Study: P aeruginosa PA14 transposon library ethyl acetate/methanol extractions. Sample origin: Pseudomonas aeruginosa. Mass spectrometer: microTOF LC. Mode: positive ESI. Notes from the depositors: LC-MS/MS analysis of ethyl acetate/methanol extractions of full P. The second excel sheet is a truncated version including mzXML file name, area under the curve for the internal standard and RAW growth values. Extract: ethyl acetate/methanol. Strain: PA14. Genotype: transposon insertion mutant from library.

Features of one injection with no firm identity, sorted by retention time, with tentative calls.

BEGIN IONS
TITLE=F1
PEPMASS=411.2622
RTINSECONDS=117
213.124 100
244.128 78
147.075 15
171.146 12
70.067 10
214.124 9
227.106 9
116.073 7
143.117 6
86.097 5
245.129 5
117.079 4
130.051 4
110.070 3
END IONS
[M+H]+ of C20H34N4O5; a weak lead is CC(C)C(N)C(=O)NC(C(=O)N1CCCC1C(=O)N1CCCC1C(=O)O)C(C)C or something close to it. Likely class: Polypeptides.
Candidates for C20H34N4O5 [M+H]+, with the chance of each: CC(C)C(N)C(=O)NC(C(=O)N1CCCC1C(=O)N1CCCC1C(=O)O)C(C)C 0.69; other 0.31
Peak assignments: 244.128 = C10H18N3O4+; 213.124 = C10H17N2O3+; 147.075 = C5H11N2O3+; 143.117 = C7H15N2O+; 86.097 = C5H12N+; 70.067 = C4H8N+

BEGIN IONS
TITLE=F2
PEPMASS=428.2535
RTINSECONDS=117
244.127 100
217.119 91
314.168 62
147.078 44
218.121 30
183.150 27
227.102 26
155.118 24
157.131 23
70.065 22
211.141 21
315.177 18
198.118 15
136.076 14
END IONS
C19H34N5O6+; most likely C19H33N5O6 as [M+H]+. No structure assigned. This scan alone may not settle the call.
Candidates for C19H33N5O6 [M+H]+, with the chance of each: CCC(C)C(NC(=O)C(C)N)C(=O)N1CCCC1C(=O)NC(CCC(N)=O)C(=O)O (in silico) 0.09; CC(C)CC(NC(=O)C(C)N)C(=O)N1CCCC1C(=O)NC(CCC(N)=O)C(=O)O (in silico) 0.06; other 0.85
Peak assignments: 315.177 = C16H27O6+; 314.168 = C14H24N3O5+; 227.102 = C10H15N2O4+; 217.119 = C9H17N2O4+; 211.141 = C6H19N4O4+; 183.150 = C10H19N2O+; 155.118 = C8H15N2O+; 147.078 = C5H11N2O3+; 136.076 = C8H10NO+; 70.065 = C4H8N+

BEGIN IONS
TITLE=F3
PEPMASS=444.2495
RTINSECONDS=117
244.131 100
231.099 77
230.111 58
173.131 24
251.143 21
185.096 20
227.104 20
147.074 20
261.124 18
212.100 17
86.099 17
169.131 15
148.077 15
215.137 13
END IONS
C19H34N5O7+; most likely C19H33N5O7 as [M+H]+. No structure assigned. This scan alone may not settle the call.
Candidates for C19H33N5O7 [M+H]+, with the chance of each: CC(C)C(NC(=O)C(N)C(C)O)C(=O)N1CCCC1C(=O)NC(CCC(N)=O)C(=O)O (in silico) 0.07; CCC(C)C(NC(=O)C(N)CO)C(=O)N1CCCC1C(=O)NC(CCC(N)=O)C(=O)O (in silico) 0.05; other 0.88
Peak assignments: 185.096 = C13H13O+; 173.131 = C13H17+; 148.077 = C9H10NO+

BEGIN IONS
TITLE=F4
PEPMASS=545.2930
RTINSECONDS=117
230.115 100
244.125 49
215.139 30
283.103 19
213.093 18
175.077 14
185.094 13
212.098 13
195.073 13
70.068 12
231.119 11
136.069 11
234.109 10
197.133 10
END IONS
C23H41N6O9+; most likely C23H40N6O9 as [M+H]+. No structure assigned. Likely class: Carboxylic acids and derivatives. This scan alone may not settle the call.
Candidates for C23H40N6O9 [M+H]+, with the chance of each: CC(C)C(NC(=O)C1CCCN1C(=O)C(NC(=O)C(CCC(N)=O)NC(=O)C(N)C(C)O)C(C)O)C(=O)O (in silico) 0.19; other 0.81
Peak assignments: 244.125 = C5H18N5O6+; 234.109 = C8H16N3O5+; 215.139 = C10H19N2O3+; 197.133 = C15H17+; 195.073 = C4H11N4O5+; 175.077 = C11H11O2+

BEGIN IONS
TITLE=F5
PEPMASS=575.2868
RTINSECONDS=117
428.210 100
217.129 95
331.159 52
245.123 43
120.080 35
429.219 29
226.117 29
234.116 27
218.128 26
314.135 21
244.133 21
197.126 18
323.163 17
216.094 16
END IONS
[M+H]+ of C27H38N6O8; a weak lead is NC(=O)CCC(NC(=O)C1CCCN1C(=O)C1CCCN1C(=O)C(N)Cc1ccccc1)C(=O)NC(CO)C(=O)O or something close to it. Likely class: Polypeptides. This scan alone may not settle the call.
Candidates for C27H38N6O8 [M+H]+, with the chance of each: NC(=O)CCC(NC(=O)C1CCCN1C(=O)C1CCCN1C(=O)C(N)Cc1ccccc1)C(=O)NC(CO)C(=O)O 0.69; other 0.31
Peak assignments: 429.219 = C20H33N2O8+; 244.133 = C15H18NO2+; 218.128 = C12H16N3O+; 217.129 = C8H17N4O3+; 120.080 = C8H10N+

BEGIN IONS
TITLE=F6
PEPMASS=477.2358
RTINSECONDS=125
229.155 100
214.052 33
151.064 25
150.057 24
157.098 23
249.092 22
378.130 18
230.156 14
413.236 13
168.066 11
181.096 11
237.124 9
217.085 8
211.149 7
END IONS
C20H37N4O7S+; most likely C20H36N4O7S as [M+H]+. No structure assigned. This scan alone may not settle the call.
Peak assignments: 378.130 = C14H24N3O7S+ (C6H13N lost); 237.124 = C12H17N2O3+; 229.155 = C11H21N2O3+; 217.085 = C13H13O3+; 181.096 = C9H13N2O2+; 168.066 = C8H10NO3+; 157.098 = C7H13N2O2+

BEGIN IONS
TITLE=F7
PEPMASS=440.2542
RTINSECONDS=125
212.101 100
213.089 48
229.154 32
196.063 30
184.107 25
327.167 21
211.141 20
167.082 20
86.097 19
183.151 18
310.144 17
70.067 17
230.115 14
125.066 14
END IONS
C20H34N5O6+; most likely C20H33N5O6 as [M+H]+. No structure assigned. This scan alone may not settle the call.
Peak assignments: 230.115 = C9H16N3O4+; 229.154 = C11H21N2O3+; 211.141 = C6H19N4O4+; 184.107 = C8H14N3O2+; 167.082 = C8H11N2O2+; 86.097 = C5H12N+; 70.067 = C4H8N+

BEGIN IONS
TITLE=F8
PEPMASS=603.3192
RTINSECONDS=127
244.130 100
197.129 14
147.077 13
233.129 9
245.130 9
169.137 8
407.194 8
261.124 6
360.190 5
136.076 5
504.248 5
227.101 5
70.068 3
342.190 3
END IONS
[M+H]+ of C29H42N6O8; probably CC(C)C(N)C(=O)N1CCCC1C(=O)NC(Cc1ccc(O)cc1)C(=O)N1CCCC1C(=O)NC(CCC(N)=O)C(=O)O or a near isomer. Likely class: Polypeptides.
Candidates for C29H42N6O8 [M+H]+, with the chance of each: CC(C)C(N)C(=O)N1CCCC1C(=O)NC(Cc1ccc(O)cc1)C(=O)N1CCCC1C(=O)NC(CCC(N)=O)C(=O)O 0.77; other 0.23
Peak assignments: 504.248 = C24H34N5O7+ (C5H9NO lost); 261.124 = C14H17N2O3+; 244.130 = C10H18N3O4+; 233.129 = C13H17N2O2+; 197.129 = C10H17N2O2+; 147.077 = C5H11N2O3+; 136.076 = C8H10NO+

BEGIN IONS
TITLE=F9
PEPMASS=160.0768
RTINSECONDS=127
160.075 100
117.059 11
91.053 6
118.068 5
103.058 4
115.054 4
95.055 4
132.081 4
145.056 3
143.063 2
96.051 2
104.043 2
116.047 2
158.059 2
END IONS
C10H10NO+; most likely C10H9NO as [M+H]+. No structure assigned.

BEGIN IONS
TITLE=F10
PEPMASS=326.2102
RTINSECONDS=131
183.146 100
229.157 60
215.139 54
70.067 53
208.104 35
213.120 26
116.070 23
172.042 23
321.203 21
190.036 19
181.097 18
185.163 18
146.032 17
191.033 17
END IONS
Ion formula C16H28N3O4+; adduct and structure open. This scan alone may not settle the call.

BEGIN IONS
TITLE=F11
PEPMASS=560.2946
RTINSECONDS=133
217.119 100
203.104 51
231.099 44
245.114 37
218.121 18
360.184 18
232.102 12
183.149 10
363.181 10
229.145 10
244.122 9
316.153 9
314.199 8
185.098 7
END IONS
C24H42N5O10+; most likely C24H41N5O10 as [M+H]+. No structure assigned. Likely class: Polypeptides. This scan alone may not settle the call.
Candidates for C24H41N5O10 [M+H]+, with the chance of each: CCC(C)C(NC(=O)C(CCC(=O)O)NC(=O)C(N)C(C)O)C(=O)N1CCCC1C(=O)NC(C(=O)O)C(C)O (in silico) 0.11; CC(C)CC(NC(=O)C(CCC(=O)O)NC(=O)C(N)C(C)O)C(=O)N1CCCC1C(=O)NC(C(=O)O)C(C)O (in silico) 0.07; other 0.82
Peak assignments: 363.181 = C20H27O6+; 316.153 = C13H22N3O6+; 244.122 = C12H14N5O+; 217.119 = C9H17N2O4+; 203.104 = C8H15N2O4+; 185.098 = C13H13O+; 183.149 = C10H19N2O+

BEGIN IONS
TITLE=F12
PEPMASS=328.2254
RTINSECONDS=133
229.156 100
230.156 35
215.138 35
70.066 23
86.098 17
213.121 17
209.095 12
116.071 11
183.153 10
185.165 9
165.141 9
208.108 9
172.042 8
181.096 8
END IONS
Tentative composition C16H30N3O4+.
Candidates for C16H29N3O4 [M+H]+, with the chance of each: CCC(C)C(NC(=O)C1CCCN1C(=O)C(N)C(C)C)C(=O)O 0.15; Diprotin B, CC(C)CC(NC(=O)C1CCCN1C(=O)C(N)C(C)C)C(=O)O 0.11; Ile-Pro-Val, CCC(C)C(N)C(=O)N1CCCC1C(=O)NC(C(=O)O)C(C)C 0.08; Val-Ile-Pro, CCC(C)C(NC(=O)C(N)C(C)C)C(=O)N1CCCC1C(=O)O 0.04; other 0.62
Peak assignments: 230.156 = C15H20NO+ (CH10N2O3 lost); 229.156 = C11H21N2O3+ (C5H9NO lost); 215.138 = C10H19N2O3+; 213.121 = C10H17N2O3+; 185.165 = C10H21N2O+; 181.096 = C9H13N2O2+; 116.071 = C5H10NO2+; 86.098 = C5H12N+; 70.066 = C4H8N+

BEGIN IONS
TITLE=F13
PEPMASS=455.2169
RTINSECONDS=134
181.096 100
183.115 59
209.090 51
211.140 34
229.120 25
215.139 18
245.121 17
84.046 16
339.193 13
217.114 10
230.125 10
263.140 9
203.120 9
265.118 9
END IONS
C20H31N4O8+; most likely C20H30N4O8 as [M+H]+. No structure assigned. This scan alone may not settle the call.
Candidates for C20H30N4O8 [M+H]+, with the chance of each: CC(C)C(NC(=O)C1CCCN1C(=O)C(CCC(=O)O)NC(=O)C1CCC(=O)N1)C(=O)O (in silico) 0.18; other 0.82
Peak assignments: 339.193 = C17H27N2O5+; 265.118 = C13H17N2O4+; 215.139 = C10H19N2O3+; 211.140 = C6H19N4O4+; 203.120 = C12H15N2O+; 181.096 = C9H13N2O2+; 84.046 = C4H6NO+

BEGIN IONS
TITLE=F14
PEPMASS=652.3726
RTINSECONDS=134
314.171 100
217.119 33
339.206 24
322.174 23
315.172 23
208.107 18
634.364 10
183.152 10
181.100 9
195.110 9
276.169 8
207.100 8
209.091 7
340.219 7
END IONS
C30H50N7O9+; most likely C30H49N7O9 as [M+H]+. No structure assigned. Likely class: Polypeptides.
Candidates for C30H49N7O9 [M+H]+, with the chance of each: CC(C)CC(NC(=O)C1CCCN1C(=O)C(N)CCC(N)=O)C(=O)N1CCCC1C(=O)N1CCCC1C(=O)NC(C(=O)O)C(C)O (in silico) 0.13; other 0.87
Peak assignments: 340.219 = C12H30N5O6+; 209.091 = C10H13N2O3+; 208.107 = C10H14N3O2+; 195.110 = C5H15N4O4+; 181.100 = C14H13+

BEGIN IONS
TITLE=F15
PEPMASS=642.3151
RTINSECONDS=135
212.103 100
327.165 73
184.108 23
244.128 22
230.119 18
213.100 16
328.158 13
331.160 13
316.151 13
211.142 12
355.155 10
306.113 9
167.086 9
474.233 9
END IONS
C27H44N7O11+; most likely C27H43N7O11 as [M+H]+. No structure assigned.
Peak assignments: 212.103 = C9H14N3O3+; 184.108 = C8H14N3O2+; 167.086 = C13H11+

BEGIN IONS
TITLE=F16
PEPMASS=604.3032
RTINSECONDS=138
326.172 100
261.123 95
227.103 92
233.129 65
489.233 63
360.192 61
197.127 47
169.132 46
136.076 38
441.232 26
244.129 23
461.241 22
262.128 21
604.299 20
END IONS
[M+H]+ of C29H41N5O9; a weak lead is beta-casochemotide-1, CC(C)C(NC(=O)C1CCCN1C(=O)C(N)Cc1ccc(O)cc1)C(=O)NC(CCC(=O)O)C(=O)N1CCCC1C(=O)O or something close to it. Likely class: Polypeptides. This scan alone may not settle the call.
Candidates for C29H41N5O9 [M+H]+, with the chance of each: beta-casochemotide-1, CC(C)C(NC(=O)C1CCCN1C(=O)C(N)Cc1ccc(O)cc1)C(=O)NC(CCC(=O)O)C(=O)N1CCCC1C(=O)O 0.60; other 0.40
Peak assignments: 604.299 = C29H42N5O9+ precursor; 489.233 = C24H33N4O7+; 261.123 = C14H17N2O3+; 244.129 = C10H18N3O4+; 233.129 = C13H17N2O2+; 227.103 = C10H15N2O4+; 136.076 = C8H10NO+

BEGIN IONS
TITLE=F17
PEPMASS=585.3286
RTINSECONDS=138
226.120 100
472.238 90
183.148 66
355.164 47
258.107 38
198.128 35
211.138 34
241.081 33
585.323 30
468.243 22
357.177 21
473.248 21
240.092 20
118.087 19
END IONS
C26H45N6O9+; most likely C26H44N6O9 as [M+H]+. No structure assigned. This scan alone may not settle the call.
Candidates for C26H44N6O9 [M+H]+, with the chance of each: CCC(C)C(N)C(=O)N1CCCC1C(=O)NC(CCC(N)=O)C(=O)NC(CCC(=O)O)C(=O)NC(C(=O)O)C(C)C (in silico) 0.06; CC(C)CC(N)C(=O)N1CCCC1C(=O)NC(CCC(N)=O)C(=O)NC(CCC(=O)O)C(=O)NC(C(=O)O)C(C)C (in silico) 0.04; other 0.90
Peak assignments: 585.323 = C26H45N6O9+ precursor; 472.238 = C20H34N5O8+; 468.243 = C21H34N5O7+; 355.164 = C15H23N4O6+; 240.092 = C5H14N5O6+; 226.120 = C10H16N3O3+; 211.138 = C6H19N4O4+; 198.128 = C14H16N+; 183.148 = C10H19N2O+; 118.087 = C5H12NO2+

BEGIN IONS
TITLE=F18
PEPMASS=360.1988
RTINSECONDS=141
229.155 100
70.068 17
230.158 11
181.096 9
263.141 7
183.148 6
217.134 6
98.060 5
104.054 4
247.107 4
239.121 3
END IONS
C16H30N3O4S+; most likely C16H29N3O4S as [M+H]+. No structure assigned. This scan alone may not settle the call.
Candidates for C16H29N3O4S [M+H]+, with the chance of each: Met-Pro-Leu, CSCCC(N)C(=O)N1CCCC1C(=O)NC(CC(C)C)C(=O)O 0.14; Met-Pro-Ile, CCC(C)C(NC(=O)C1CCCN1C(=O)C(N)CCSC)C(=O)O 0.12; other 0.74
Peak assignments: 229.155 = C11H21N2O3+; 217.134 = C13H17N2O+; 183.148 = C10H19N2O+; 181.096 = C9H13N2O2+; 104.054 = C4H10NS+; 98.060 = C5H8NO+

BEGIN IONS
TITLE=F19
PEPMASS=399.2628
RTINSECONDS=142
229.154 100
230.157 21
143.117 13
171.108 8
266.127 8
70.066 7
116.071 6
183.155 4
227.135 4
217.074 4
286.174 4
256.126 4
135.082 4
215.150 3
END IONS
C19H35N4O5+; most likely C19H34N4O5 as [M+H]+. No structure assigned. This scan alone may not settle the call.
Candidates for C19H34N4O5 [M+H]+, with the chance of each: CCC(C)C(NC(=O)C1CCCN1C(=O)C(NC(=O)C(C)N)C(C)C)C(=O)O 0.12; CCC(C)C(NC(=O)C1CCCN1C(=O)C(NC(=O)CN)C(C)CC)C(=O)O (in silico) 0.03; other 0.85
Peak assignments: 229.154 = C11H21N2O3+; 227.135 = C6H19N4O5+; 143.117 = C7H15N2O+; 116.071 = C5H10NO2+; 70.066 = C4H8N+

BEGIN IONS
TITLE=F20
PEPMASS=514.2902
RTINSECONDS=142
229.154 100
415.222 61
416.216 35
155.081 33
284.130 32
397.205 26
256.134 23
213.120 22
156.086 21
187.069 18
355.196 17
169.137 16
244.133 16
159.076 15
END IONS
C23H40N5O8+; most likely C23H39N5O8 as [M+H]+. No structure assigned. This scan alone may not settle the call.
Peak assignments: 397.205 = C18H29N4O6+; 355.196 = C16H27N4O5+; 256.134 = C16H18NO2+; 244.133 = C15H18NO2+; 229.154 = C11H21N2O3+; 213.120 = C5H17N4O5+; 159.076 = C6H11N2O3+; 156.086 = C5H10N5O+; 155.081 = C7H11N2O2+

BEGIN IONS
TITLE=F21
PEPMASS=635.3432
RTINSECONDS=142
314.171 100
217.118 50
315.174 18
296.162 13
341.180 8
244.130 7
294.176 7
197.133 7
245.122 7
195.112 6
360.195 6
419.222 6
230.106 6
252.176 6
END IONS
Tentative composition C30H47N6O9+. This ion alone may not settle the call.
Peak assignments: 314.171 = C14H24N3O5+; 294.176 = C10H24N5O5+; 252.176 = C18H22N+; 230.106 = C11H12N5O+; 197.133 = C15H17+; 195.112 = C10H15N2O2+

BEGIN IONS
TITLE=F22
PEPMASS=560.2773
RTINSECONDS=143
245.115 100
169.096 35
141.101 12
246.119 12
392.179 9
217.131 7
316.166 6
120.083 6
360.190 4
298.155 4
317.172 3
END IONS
[M+H]+ of C27H37N5O8; probably CC(N)C(=O)N1CCCC1C(=O)NC(Cc1ccccc1)C(=O)N1CCCC1C(=O)NC(CCC(=O)O)C(=O)O or a near isomer. Likely class: Polypeptides.
Candidates for C27H37N5O8 [M+H]+, with the chance of each: CC(N)C(=O)N1CCCC1C(=O)NC(Cc1ccccc1)C(=O)N1CCCC1C(=O)NC(CCC(=O)O)C(=O)O 0.78; other 0.22
Peak assignments: 169.096 = C8H13N2O2+; 141.101 = C7H13N2O+

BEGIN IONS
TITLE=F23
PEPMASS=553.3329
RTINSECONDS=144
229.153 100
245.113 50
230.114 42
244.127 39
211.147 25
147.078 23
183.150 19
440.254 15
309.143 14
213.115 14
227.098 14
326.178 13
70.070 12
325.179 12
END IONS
C26H45N6O7+; most likely C26H44N6O7 as [M+H]+. No structure assigned. This scan alone may not settle the call.
Candidates for C26H44N6O7 [M+H]+, with the chance of each: CC(C)CC(N)C(=O)N1CCCC1C(=O)NC(C(=O)N1CCCC1C(=O)NC(CCC(N)=O)C(=O)O)C(C)C 0.27; CCC(C)C(N)C(=O)N1CCCC1C(=O)NC(C(=O)N1CCCC1C(=O)NC(CCC(N)=O)C(=O)O)C(C)C (in silico) 0.06; other 0.67
Peak assignments: 325.179 = C16H25N2O5+; 230.114 = C9H16N3O4+; 229.153 = C11H21N2O3+; 227.098 = C5H15N4O6+; 211.147 = C16H19+; 183.150 = C10H19N2O+

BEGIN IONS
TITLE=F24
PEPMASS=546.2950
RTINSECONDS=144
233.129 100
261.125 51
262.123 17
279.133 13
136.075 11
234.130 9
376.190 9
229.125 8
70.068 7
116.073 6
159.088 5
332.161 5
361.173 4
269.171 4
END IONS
[M+H]+ of C27H39N5O7; a weak lead is CC(N)C(=O)NC(C(=O)N1CCCC1C(=O)NC(Cc1ccc(O)cc1)C(=O)N1CCCC1C(=O)O)C(C)C or something close to it. Likely class: Polypeptides.
Candidates for C27H39N5O7 [M+H]+, with the chance of each: CC(N)C(=O)NC(C(=O)N1CCCC1C(=O)NC(Cc1ccc(O)cc1)C(=O)N1CCCC1C(=O)O)C(C)C 0.59; other 0.41
Peak assignments: 332.161 = C17H22N3O4+; 279.133 = C14H19N2O4+; 269.171 = C10H25N2O6+; 262.123 = C18H16NO+; 233.129 = C13H17N2O2+; 159.088 = C5H11N4O2+; 136.075 = C8H10NO+

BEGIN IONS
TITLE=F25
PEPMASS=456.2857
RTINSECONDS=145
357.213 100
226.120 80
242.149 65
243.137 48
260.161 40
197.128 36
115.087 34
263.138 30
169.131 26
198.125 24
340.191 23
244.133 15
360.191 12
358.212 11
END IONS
C21H38N5O6+; most likely C21H37N5O6 as [M+H]+. No structure assigned. This scan alone may not settle the call.
Candidates for C21H37N5O6 [M+H]+, with the chance of each: CC(C)CC(NC(=O)C(CCC(N)=O)NC(=O)C1CCCN1C(=O)C(N)C(C)C)C(=O)O (in silico) 0.12; CCC(C)C(NC(=O)C(CCC(N)=O)NC(=O)C1CCCN1C(=O)C(N)C(C)C)C(=O)O (in silico) 0.04; other 0.84
Peak assignments: 357.213 = C16H29N4O5+ (C5H9NO lost); 263.138 = C14H19N2O3+; 260.161 = C11H22N3O4+; 244.133 = C15H18NO2+; 243.137 = C16H19O2+; 242.149 = C11H20N3O3+; 226.120 = C10H16N3O3+; 198.125 = C9H16N3O2+; 197.128 = C10H17N2O2+; 115.087 = C5H11N2O+

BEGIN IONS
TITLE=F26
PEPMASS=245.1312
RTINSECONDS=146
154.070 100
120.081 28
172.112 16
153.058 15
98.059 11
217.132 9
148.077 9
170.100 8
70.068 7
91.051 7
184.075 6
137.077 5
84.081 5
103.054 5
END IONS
Tentative composition C14H17N2O2+. This scan alone may not settle the call. Some main peaks are unassigned, so the spectrum may be mixed.

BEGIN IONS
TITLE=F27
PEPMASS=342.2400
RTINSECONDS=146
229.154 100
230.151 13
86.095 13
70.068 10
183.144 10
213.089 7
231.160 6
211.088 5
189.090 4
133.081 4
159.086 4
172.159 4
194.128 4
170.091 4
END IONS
[M+H]+ of C17H31N3O4; a weak lead is diprotin A, CCC(C)C(N)C(=O)N1CCCC1C(=O)NC(C(=O)O)C(C)CC or something close to it. Likely class: Carboxylic acids and derivatives.
Candidates for C17H31N3O4 [M+H]+, with the chance of each: diprotin A, CCC(C)C(N)C(=O)N1CCCC1C(=O)NC(C(=O)O)C(C)CC 0.35; Ile-Pro-Leu, CCC(C)C(N)C(=O)N1CCCC1C(=O)NC(CC(C)C)C(=O)O 0.03; other 0.62
Peak assignments: 229.154 = C11H21N2O3+; 213.089 = C9H13N2O4+; 86.095 = C5H12N+

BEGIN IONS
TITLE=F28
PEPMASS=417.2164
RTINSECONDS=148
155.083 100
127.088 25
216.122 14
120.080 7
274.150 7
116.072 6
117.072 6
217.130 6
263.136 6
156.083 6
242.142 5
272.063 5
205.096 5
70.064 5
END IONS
C21H29N4O5+; most likely C21H28N4O5 as [M+H]+. No structure assigned. Likely class: Polypeptides. This scan alone may not settle the call.
Candidates for C21H28N4O5 [M+H]+, with the chance of each: NCC(=O)N1CCCC1C(=O)NC(Cc1ccccc1)C(=O)N1CCCC1C(=O)O (in silico) 0.17; other 0.83
Peak assignments: 217.130 = C8H17N4O3+; 216.122 = C10H18NO4+; 205.096 = C11H13N2O2+; 156.083 = C11H10N+; 155.083 = C7H11N2O2+; 127.088 = C6H11N2O+; 120.080 = C8H10N+; 116.072 = C5H10NO2+; 70.064 = C4H8N+

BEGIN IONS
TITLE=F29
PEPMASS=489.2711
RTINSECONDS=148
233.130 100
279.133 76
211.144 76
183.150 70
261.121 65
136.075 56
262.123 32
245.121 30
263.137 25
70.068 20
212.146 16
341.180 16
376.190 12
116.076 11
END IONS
[M+H]+ of C25H36N4O6; a weak lead is CC(C)CC(N)C(=O)N1CCCC1C(=O)NC(Cc1ccc(O)cc1)C(=O)N1CCCC1C(=O)O or something close to it. Likely class: Polypeptides.
Candidates for C25H36N4O6 [M+H]+, with the chance of each: CC(C)CC(N)C(=O)N1CCCC1C(=O)NC(Cc1ccc(O)cc1)C(=O)N1CCCC1C(=O)O 0.38; CCC(C)C(N)C(=O)N1CCCC1C(=O)NC(Cc1ccc(O)cc1)C(=O)N1CCCC1C(=O)O (in silico) 0.06; other 0.56
Peak assignments: 279.133 = C14H19N2O4+; 211.144 = C11H19N2O2+; 183.150 = C10H19N2O+; 136.075 = C8H10NO+
